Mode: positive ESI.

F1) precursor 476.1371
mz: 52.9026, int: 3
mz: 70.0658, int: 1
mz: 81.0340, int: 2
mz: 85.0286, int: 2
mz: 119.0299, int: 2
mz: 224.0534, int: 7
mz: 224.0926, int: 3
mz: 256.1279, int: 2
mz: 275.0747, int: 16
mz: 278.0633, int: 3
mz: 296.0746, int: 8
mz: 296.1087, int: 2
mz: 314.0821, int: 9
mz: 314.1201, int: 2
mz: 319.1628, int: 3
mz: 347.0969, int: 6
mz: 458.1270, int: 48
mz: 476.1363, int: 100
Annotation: Mass differences fit C5H7NO3 to 347.0969, C6H12O6 to 296.0746. tR 161 s.

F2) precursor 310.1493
mz: 81.0342, int: 12 (C5H5O+)
mz: 84.0453, int: 18 (C4H6NO+)
mz: 97.0291, int: 100 (C5H5O2+)
mz: 114.0558, int: 16 (C5H8NO2+)
mz: 127.0394, int: 19 (C6H7O3+)
mz: 130.0505, int: 38 (C5H8NO3+)
mz: 142.0506, int: 16 (C6H8NO3+)
mz: 150.0918, int: 70 (C9H12NO+)
mz: 186.0087, int: 15
mz: 194.0822, int: 16 (C10H12NO3+)
mz: 202.0709, int: 12
mz: 212.0923, int: 40 (C10H14NO4+ loss of C2H10O4)
mz: 238.0717, int: 68
mz: 258.0292, int: 30
mz: 274.1310, int: 15
mz: 292.1203, int: 43
mz: 294.0285, int: 24
mz: 300.0399, int: 24
Annotation: Ion formula probably C12H24NO8+. tR 162 s.

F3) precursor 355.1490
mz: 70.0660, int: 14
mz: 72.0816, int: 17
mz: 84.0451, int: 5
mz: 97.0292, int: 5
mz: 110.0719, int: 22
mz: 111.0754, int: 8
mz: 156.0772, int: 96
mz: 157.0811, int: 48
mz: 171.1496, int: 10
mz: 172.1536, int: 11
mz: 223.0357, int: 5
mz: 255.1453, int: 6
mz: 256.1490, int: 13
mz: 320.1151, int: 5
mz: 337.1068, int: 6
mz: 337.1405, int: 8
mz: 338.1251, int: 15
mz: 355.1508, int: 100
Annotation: Mass differences fit NH3 to 338.1251. Small ions: 156.0772 C6H10N3O2+, 110.0719 C5H8N3+, 97.0292 C5H5O2+, 84.0451 C4H6NO+, 72.0816 C4H10N+, 70.0660 C4H8N+. Ranked ion formulas (unconfirmed): C15H20N6NaO3+ 0.19. tR 161 s.

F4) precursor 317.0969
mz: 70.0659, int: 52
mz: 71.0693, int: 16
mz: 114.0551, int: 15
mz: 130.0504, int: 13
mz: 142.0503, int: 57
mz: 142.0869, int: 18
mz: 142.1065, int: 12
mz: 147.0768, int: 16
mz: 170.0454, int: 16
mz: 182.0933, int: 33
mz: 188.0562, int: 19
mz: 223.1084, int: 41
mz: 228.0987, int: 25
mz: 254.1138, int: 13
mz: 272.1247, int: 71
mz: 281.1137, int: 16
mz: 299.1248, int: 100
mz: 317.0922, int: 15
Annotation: Mass differences fit C5H7NO3 to 188.0562. Small ions: 147.0768 C5H11N2O3+, 142.0869 C7H12NO2+, 142.0503 C6H8NO3+, 130.0504 C5H8NO3+, 114.0551 C5H8NO2+, 70.0659 C4H8N+. tR 163 s.

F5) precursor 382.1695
mz: 72.0816, int: 36 (C4H10N+)
mz: 85.0290, int: 8 (C4H5O2+)
mz: 86.0606, int: 8 (C4H8NO+)
mz: 110.0715, int: 9
mz: 130.0503, int: 31 (C5H8NO3+)
mz: 144.0659, int: 18 (C6H10NO3+)
mz: 175.1084, int: 12
mz: 210.0990, int: 9 (C7H16NO6+)
mz: 214.1076, int: 8 (C10H16NO4+)
mz: 216.1233, int: 8 (C10H18NO4+)
mz: 217.1273, int: 12
mz: 232.1184, int: 23 (C10H18NO5+)
mz: 250.0939, int: 97 (C9H16NO7+)
mz: 297.1454, int: 9
mz: 298.1487, int: 100
mz: 328.1616, int: 21 (C12H26NO9+ loss of C3H2O)
mz: 346.1707, int: 29
mz: 364.1610, int: 54 (C15H26NO9+ loss of H2O)
Annotation: Ion formula probably C15H28NO10+. This scan alone may not settle the call. tR 161 s.

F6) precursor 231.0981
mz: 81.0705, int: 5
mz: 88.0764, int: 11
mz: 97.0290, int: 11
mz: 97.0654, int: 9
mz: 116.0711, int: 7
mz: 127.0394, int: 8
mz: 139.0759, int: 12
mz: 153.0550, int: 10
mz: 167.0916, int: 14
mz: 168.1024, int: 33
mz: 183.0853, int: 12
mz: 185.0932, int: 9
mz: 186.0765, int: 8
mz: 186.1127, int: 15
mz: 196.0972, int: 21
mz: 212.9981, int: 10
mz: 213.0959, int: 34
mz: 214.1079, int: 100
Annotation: Likely formula C9H14N2O5 ([M+H]+, ion C9H15N2O5+). Much of the strong signal is not assigned to this ion. tR 161 s.

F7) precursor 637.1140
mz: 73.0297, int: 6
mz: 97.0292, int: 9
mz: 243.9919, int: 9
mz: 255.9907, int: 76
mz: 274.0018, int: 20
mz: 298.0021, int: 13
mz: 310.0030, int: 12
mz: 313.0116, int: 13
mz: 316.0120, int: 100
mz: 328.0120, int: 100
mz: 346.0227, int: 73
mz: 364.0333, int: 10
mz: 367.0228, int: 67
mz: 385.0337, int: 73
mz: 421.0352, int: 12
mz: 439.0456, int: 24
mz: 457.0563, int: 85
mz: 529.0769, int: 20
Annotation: Mass differences fit C12H20O10 to 313.0116. Small ions: 97.0292 C5H5O2+. tR 161 s.

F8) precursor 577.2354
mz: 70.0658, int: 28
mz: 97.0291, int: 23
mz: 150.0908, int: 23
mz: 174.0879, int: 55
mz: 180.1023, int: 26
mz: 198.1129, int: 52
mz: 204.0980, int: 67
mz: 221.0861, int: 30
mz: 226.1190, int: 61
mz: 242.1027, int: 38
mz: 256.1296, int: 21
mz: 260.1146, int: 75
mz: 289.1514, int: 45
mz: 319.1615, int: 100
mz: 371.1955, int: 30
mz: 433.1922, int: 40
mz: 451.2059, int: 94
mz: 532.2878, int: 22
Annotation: Small ions: 174.0879 C6H12N3O3+, 97.0291 C5H5O2+, 70.0658 C4H8N+. tR 161 s.

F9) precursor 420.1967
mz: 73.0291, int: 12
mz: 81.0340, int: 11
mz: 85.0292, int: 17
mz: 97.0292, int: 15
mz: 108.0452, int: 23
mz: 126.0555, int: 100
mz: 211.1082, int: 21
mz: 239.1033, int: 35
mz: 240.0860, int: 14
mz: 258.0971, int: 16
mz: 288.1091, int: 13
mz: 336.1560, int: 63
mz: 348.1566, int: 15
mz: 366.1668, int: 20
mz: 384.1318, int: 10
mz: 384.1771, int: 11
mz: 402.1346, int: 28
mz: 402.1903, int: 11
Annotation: Mass differences fit 2 H2O to 384.1771, 3 H2O to 366.1668. Small ions: 126.0555 C6H8NO2+, 108.0452 C6H6NO+, 97.0292 C5H5O2+, 85.0292 C4H5O2+, 81.0340 C5H5O+, 73.0291 C3H5O2+. Ranked ion formulas (unconfirmed): C17H30N3O9+ 0.14. tR 161 s.

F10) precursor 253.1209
mz: 70.0659, int: 14 (C4H8N+)
mz: 84.0815, int: 10 (C5H10N+)
mz: 85.0291, int: 14 (C4H5O2+)
mz: 86.0971, int: 10 (C5H12N+)
mz: 96.0451, int: 8 (C5H6NO+)
mz: 97.0291, int: 13 (C5H5O2+)
mz: 116.0712, int: 13 (C5H10NO2+)
mz: 123.0446, int: 8 (C7H7O2+)
mz: 144.0660, int: 55 (C6H10NO3+)
mz: 158.0814, int: 29 (C7H12NO3+ loss of C5H5NO)
mz: 162.0555, int: 13 (C9H8NO2+ loss of C3H9NO2)
mz: 197.0563, int: 30 (C8H9N2O4+ loss of C4H8)
mz: 208.0629, int: 19
mz: 219.0872, int: 9
mz: 231.0089, int: 8
mz: 235.0786, int: 10
mz: 236.0909, int: 8
mz: 253.1189, int: 100 (precursor)
Annotation: Ion formula probably C12H17N2O4+. tR 161 s.

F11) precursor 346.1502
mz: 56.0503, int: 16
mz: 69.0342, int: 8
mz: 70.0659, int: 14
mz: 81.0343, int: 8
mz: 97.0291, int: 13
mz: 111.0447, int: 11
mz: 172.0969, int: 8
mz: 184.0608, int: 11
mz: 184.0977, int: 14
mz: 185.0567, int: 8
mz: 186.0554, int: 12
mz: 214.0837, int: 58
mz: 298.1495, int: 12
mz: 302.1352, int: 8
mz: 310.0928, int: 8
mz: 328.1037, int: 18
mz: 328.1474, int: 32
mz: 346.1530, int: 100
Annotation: Mass differences fit CH4S to 298.1495, C6H10O5 to 184.0977. Small ions: 111.0447 C6H7O2+, 97.0291 C5H5O2+, 81.0343 C5H5O+, 70.0659 C4H8N+, 69.0342 C4H5O+, 56.0503 C3H6N+. tR 161 s.

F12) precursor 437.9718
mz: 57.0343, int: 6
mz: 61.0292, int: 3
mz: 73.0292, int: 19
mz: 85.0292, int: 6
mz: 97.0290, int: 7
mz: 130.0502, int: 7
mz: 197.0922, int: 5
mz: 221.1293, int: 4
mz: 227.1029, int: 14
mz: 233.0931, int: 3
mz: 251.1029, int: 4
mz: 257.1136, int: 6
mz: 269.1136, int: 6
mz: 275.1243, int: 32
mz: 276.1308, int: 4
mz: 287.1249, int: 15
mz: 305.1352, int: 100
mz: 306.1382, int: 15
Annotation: Small ions: 130.0502 C5H8NO3+, 97.0290 C5H5O2+, 85.0292 C4H5O2+, 73.0292 C3H5O2+, 57.0343 C3H5O+. tR 163 s.

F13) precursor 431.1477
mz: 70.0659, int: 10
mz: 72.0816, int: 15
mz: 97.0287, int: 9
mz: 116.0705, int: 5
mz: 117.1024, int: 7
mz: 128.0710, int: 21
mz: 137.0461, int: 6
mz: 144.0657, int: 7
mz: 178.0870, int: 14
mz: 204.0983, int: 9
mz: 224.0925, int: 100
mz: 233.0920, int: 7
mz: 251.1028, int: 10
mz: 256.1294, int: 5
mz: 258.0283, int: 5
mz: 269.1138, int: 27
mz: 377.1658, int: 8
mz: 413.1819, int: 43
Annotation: Small ions: 144.0657 C6H10NO3+, 137.0461 C5H5N4O+, 128.0710 C6H10NO2+, 117.1024 C5H13N2O+, 116.0705 C5H10NO2+, 97.0287 C5H5O2+, 72.0816 C4H10N+, 70.0659 C4H8N+. tR 162 s.

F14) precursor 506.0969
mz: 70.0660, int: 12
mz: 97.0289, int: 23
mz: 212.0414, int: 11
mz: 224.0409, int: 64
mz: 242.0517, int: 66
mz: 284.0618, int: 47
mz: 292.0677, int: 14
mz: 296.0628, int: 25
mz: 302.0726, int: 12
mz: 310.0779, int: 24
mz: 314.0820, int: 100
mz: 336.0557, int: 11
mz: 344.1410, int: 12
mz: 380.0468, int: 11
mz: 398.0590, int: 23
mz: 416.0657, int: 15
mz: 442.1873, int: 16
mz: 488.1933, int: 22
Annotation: Small ions: 97.0289 C5H5O2+, 70.0660 C4H8N+. tR 162 s.

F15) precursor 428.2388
mz: 84.0817, int: 9 (C5H10N+)
mz: 97.0289, int: 4 (C5H5O2+)
mz: 110.0717, int: 7 (C5H8N3+)
mz: 130.0866, int: 26 (C6H12NO2+)
mz: 142.0867, int: 46 (C7H12NO2+)
mz: 152.0570, int: 16 (C4H10NO5+)
mz: 156.0773, int: 13 (C6H10N3O2+)
mz: 228.1236, int: 12 (C11H18NO4+)
mz: 246.1341, int: 53 (C11H20NO5+)
mz: 256.1184, int: 67 (C12H18NO5+)
mz: 258.0289, int: 12
mz: 266.0878, int: 11
mz: 274.1291, int: 100 (C12H20NO6+)
mz: 284.0996, int: 9
mz: 292.1409, int: 7 (C12H22NO7+)
mz: 296.0994, int: 17
mz: 300.0418, int: 6
mz: 337.9939, int: 4
Annotation: Ion formula probably C20H34N3O7+. tR 163 s.

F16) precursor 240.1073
mz: 81.0342, int: 12 (C5H5O+)
mz: 84.0451, int: 100
mz: 85.0292, int: 17 (C4H5O2+)
mz: 97.0291, int: 22 (C5H5O2+)
mz: 109.0290, int: 37 (C6H5O2+)
mz: 110.0323, int: 11
mz: 111.0338, int: 11
mz: 127.0395, int: 38 (C6H7O3+)
mz: 129.0662, int: 11
mz: 130.0503, int: 37
mz: 156.0551, int: 12
mz: 164.0711, int: 11
mz: 187.0606, int: 32 (C8H11O5+ loss of 2 H2O + NH3)
mz: 192.0661, int: 21
mz: 194.0689, int: 42
mz: 205.0715, int: 22 (C8H13O6+ loss of H2O + NH3)
mz: 222.0761, int: 30
mz: 223.0725, int: 12
Annotation: Ion formula probably C8H18NO7+. tR 162 s.

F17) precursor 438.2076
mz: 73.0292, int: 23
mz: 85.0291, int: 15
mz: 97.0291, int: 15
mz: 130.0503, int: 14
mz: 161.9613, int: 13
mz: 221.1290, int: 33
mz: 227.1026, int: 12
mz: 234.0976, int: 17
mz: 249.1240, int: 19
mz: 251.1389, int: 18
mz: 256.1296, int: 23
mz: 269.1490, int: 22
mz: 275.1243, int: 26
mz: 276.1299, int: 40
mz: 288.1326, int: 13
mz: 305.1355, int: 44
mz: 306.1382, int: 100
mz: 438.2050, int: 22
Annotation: Small ions: 130.0503 C5H8NO3+, 97.0291 C5H5O2+, 85.0291 C4H5O2+, 73.0292 C3H5O2+. tR 161 s.

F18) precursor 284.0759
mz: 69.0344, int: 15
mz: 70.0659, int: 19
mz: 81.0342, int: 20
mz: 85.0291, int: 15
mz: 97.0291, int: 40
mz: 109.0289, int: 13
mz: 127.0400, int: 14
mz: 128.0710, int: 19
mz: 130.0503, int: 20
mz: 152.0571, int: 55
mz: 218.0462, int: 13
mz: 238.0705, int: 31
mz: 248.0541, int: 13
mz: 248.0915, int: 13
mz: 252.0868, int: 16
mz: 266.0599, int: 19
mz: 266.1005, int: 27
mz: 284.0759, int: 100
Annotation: Mass differences fit CH2O2 to 238.0705. Small ions: 130.0503 C5H8NO3+, 128.0710 C6H10NO2+, 127.0400 C6H7O3+, 109.0289 C6H5O2+, 97.0291 C5H5O2+, 85.0291 C4H5O2+, 81.0342 C5H5O+, 70.0659 C4H8N+, 69.0344 C4H5O+. tR 161 s.

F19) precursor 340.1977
mz: 81.0342, int: 16 (C5H5O+)
mz: 86.0971, int: 15 (C5H12N+)
mz: 98.9848, int: 50
mz: 99.0448, int: 8 (C5H7O2+)
mz: 109.0289, int: 30 (C6H5O2+)
mz: 110.0718, int: 25 (C5H8N3+)
mz: 127.0394, int: 7 (C6H7O3+)
mz: 136.0396, int: 9 (C7H6NO2+)
mz: 156.0772, int: 100 (C6H10N3O2+)
mz: 157.1339, int: 5 (C8H17N2O+)
mz: 165.0660, int: 4 (C8H9N2O2+)
mz: 209.1039, int: 7 (C9H13N4O2+)
mz: 225.0162, int: 17
mz: 227.1145, int: 35 (C9H15N4O3+)
mz: 237.0875, int: 30 (C11H13N2O4+)
mz: 243.0272, int: 7
mz: 245.0774, int: 4
mz: 322.9940, int: 5
Annotation: [M+H]+ of C15H25N5O4; a weak lead is CCC(C)C(N)C(=O)NC(C)C(=O)NC(Cc1cnc[nH]1)C(=O)O or something close to it. Class: Polypeptides. tR 163 s.

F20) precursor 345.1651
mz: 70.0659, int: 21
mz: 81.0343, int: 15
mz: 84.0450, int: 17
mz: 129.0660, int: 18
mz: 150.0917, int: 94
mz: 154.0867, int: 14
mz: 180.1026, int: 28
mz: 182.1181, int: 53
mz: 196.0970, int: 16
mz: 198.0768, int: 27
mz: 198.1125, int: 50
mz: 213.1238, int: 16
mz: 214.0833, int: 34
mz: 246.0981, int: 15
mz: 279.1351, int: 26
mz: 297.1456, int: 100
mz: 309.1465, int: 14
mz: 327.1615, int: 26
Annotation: Mass differences fit 2 H2O to 309.1465, C5H8O4 to 213.1238. Ranked ion formulas (unconfirmed): C15H25N2O7+ 0.83. If right, neutral C15H24N2O7, [M+H]+. If C15H25N2O7+: main product ions: 309.1465 C15H21N2O5+, 297.1456 C14H21N2O5+, 279.1351 C14H19N2O4+, 246.0981 C10H16NO6+, 213.1238 C10H17N2O3+, 198.1125 C10H16NO3+, 198.0768 C9H12NO4+, 196.0970 C10H14NO3+, 182.1181 C10H16NO2+, 180.1026 C10H14NO2+, 154.0867 C8H12NO2+, 150.0917 C9H12NO+, 129.0660 C5H9N2O2+, 84.0450 C4H6NO+, 81.0343 C5H5O+, 70.0659 C4H8N+. tR 162 s.

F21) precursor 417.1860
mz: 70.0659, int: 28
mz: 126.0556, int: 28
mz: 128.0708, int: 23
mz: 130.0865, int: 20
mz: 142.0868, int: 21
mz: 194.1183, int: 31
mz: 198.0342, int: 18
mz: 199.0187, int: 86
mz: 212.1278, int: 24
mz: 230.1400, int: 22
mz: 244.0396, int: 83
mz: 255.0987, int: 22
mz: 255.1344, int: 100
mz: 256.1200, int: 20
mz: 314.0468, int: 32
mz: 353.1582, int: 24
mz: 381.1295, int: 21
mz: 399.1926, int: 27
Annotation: Mass differences fit C6H10O5 to 255.1344. Small ions: 142.0868 C7H12NO2+, 130.0865 C6H12NO2+, 128.0708 C6H10NO2+, 126.0556 C6H8NO2+, 70.0659 C4H8N+. Ranked ion formulas (unconfirmed): C18H29N2O9+ 0.19. tR 163 s.

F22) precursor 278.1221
mz: 81.0343, int: 33 (C5H5O+)
mz: 85.0291, int: 16 (C4H5O2+)
mz: 97.0291, int: 39 (C5H5O2+)
mz: 99.0446, int: 17 (C5H7O2+)
mz: 116.0710, int: 16 (C5H10NO2+)
mz: 116.1075, int: 59 (C6H14NO+)
mz: 128.0712, int: 19 (C6H10NO2+)
mz: 130.0503, int: 16 (C5H8NO3+)
mz: 130.0867, int: 41 (C6H12NO2+)
mz: 131.0903, int: 44
mz: 135.0277, int: 27
mz: 143.0582, int: 22
mz: 214.1092, int: 19 (C10H16NO4+ loss of CH2O2 + H2O)
mz: 232.0832, int: 41 (C9H14NO6+ loss of C2H6O)
mz: 232.1191, int: 33 (C10H18NO5+ loss of CH2O2)
mz: 242.1015, int: 49
mz: 260.1145, int: 100 (C11H18NO6+ loss of H2O)
mz: 260.1499, int: 16
Annotation: Likely formula C11H19NO7 ([M+H]+, ion C11H20NO7+). This scan alone may not settle the call. tR 163 s.

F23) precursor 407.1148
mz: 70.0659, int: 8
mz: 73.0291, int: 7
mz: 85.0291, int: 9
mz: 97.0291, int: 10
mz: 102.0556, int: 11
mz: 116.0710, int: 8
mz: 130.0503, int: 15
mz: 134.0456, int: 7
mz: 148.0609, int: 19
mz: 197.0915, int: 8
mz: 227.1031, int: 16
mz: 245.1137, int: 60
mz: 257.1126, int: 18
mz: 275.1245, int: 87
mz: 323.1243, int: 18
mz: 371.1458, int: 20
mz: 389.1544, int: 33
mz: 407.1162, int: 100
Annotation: Ion formula probably C14H24NaO12+. This ion alone may not settle the call. Much of the strong signal is not assigned to this ion. tR 162 s.

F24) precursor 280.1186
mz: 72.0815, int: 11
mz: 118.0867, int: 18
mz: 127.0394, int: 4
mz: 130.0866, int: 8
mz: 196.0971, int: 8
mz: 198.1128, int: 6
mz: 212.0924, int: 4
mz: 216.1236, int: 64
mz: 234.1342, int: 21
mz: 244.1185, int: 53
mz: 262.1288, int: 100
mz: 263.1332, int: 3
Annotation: Small ions: 130.0866 C6H12NO2+, 118.0867 C5H12NO2+, 72.0815 C4H10N+. tR 161 s.

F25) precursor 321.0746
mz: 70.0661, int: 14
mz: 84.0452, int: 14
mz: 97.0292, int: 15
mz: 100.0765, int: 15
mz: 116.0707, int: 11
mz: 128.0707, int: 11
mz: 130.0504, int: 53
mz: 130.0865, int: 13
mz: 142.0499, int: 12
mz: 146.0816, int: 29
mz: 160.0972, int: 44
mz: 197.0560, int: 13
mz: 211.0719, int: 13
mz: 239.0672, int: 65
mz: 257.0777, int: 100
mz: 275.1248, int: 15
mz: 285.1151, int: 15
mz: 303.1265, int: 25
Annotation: Ranked ion formulas (unconfirmed): C11H17N2O7S+ 0.85. If right, neutral C11H16N2O7S, [M+H]+. If C11H17N2O7S+: main product ions: 257.0777 C10H13N2O6+, 239.0672 C10H11N2O5+, 211.0719 C9H11N2O4+, 197.0560 C8H9N2O4+, 160.0972 C7H14NO3+, 146.0816 C6H12NO3+, 142.0499 C6H8NO3+, 130.0865 C6H12NO2+, 130.0504 C5H8NO3+, 128.0707 C6H10NO2+, 116.0707 C5H10NO2+, 100.0765 C5H10NO+, 97.0292 C5H5O2+, 84.0452 C4H6NO+, 70.0661 C4H8N+. tR 162 s.

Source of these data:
Source given for the study: cereal vinegar sediment (food)
Instrument: Q Exactive HF-X
Preparation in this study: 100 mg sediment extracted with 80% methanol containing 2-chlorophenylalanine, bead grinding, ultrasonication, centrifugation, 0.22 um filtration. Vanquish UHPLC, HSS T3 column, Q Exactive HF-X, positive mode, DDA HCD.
Sample: material: cereal vinegar sediment; extract: 80% methanol; method: positive mode, HSS T3, Q Exactive HF-X
Data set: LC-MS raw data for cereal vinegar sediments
Tags: cereal vinegar sediment, LC-MS
